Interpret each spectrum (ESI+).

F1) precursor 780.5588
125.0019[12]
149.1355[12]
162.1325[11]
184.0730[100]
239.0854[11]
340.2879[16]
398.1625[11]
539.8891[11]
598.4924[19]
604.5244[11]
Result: Likely the lipid PC 36:5 (C44H78NO8P, [M+H]+). A better scan would help confirm this. Confidence 0.70. RT = 474 s.
Peak assignments: 239.0854: C19H11+; 598.4924: C35H69NO4P+

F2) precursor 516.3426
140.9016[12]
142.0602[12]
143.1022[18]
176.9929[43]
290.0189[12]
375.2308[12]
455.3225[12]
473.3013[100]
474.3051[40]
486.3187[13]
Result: A weak lead: LPE O-20:1, C25H52NO6P, [M+Na]+. Confidence 0.65. RT = 499 s.
Peak assignments: 176.9929: C3H7NaO5P+; 375.2308: C19H36O5P+; 473.3013: C23H47NaO6P+ (C2H5N lost)

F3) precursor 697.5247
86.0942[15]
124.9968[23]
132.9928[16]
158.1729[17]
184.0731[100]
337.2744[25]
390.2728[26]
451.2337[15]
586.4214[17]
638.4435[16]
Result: Ion formula probably C39H74N2O6P+. RT = 522 s

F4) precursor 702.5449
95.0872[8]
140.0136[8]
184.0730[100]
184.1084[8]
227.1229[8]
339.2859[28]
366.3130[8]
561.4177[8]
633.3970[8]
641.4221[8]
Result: Ion formula probably C39H77NO7P+. RT = 581 s.
Peak assignments: 184.1084: C6H19NO3P+

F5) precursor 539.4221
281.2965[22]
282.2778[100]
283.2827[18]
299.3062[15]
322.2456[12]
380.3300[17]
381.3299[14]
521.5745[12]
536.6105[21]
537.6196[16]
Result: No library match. Formula: undetermined. RT = 652 s

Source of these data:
Organism: Homo sapiens
Mass spectrometer: maXis
Preparation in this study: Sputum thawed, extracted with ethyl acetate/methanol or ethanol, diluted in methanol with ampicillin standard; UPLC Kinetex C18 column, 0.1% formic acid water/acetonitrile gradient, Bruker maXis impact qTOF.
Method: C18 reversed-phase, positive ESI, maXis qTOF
Material: sputum
Title: Cross Sectional CF Sputum Samples
Keywords: cystic fibrosis, sputum
